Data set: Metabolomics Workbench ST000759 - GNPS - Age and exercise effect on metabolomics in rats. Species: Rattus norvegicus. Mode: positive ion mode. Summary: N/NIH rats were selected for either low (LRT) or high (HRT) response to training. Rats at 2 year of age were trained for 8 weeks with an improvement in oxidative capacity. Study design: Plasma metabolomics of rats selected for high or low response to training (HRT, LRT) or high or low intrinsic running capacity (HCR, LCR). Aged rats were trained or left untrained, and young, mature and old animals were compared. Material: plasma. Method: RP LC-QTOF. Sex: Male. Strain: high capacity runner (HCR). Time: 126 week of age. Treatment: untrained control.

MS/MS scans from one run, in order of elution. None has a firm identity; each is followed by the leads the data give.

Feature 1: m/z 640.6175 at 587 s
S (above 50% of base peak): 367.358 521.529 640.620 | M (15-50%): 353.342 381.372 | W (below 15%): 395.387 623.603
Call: Tentative formulas, best first: C40H82NO4+ (score 0.54, explains 75%). If C40H82NO4+: peaks explained: 521.529 C35H69O2+, 395.387 C26H51O2+, 381.372 C25H49O2+, 367.358 C24H47O2+, 353.342 C23H45O2+. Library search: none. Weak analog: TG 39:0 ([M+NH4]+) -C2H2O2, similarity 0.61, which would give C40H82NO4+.

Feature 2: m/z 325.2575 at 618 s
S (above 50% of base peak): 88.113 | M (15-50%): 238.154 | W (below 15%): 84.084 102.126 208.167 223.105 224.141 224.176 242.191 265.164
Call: Fragments with one fitting formula: 88.113 C5H14N+. Tentative formulas, best first: C17H33N4O2+ (score 0.08, explains 45%). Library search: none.

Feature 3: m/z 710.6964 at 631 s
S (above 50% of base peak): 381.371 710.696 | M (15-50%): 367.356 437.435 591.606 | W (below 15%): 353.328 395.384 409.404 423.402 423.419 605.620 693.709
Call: Tentative formulas, best first: C45H92NO4+ (score 0.58, explains 67%). If C45H92NO4+: peaks explained: 591.606 C40H79O2+, 437.435 C29H57O2+, 423.419 C28H55O2+, 409.404 C27H53O2+, 381.371 C25H49O2+, 367.356 C24H47O2+. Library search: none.
